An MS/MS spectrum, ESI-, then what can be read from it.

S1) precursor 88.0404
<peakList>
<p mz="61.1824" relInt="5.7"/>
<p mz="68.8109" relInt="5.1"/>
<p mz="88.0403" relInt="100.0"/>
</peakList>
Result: Tentative composition C3H6NO2-. May be an in-source fragment. tR 5.3 min. CE 33.

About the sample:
Mass spectrometer: Thermo Orbitrap Exploris 120
Run type: pooled QC
Run details: chromatography: HILIC; ACQUITY UPLC BEH Amide (150 x 2.1 mm, 1.7 μm); material: Colon
Title: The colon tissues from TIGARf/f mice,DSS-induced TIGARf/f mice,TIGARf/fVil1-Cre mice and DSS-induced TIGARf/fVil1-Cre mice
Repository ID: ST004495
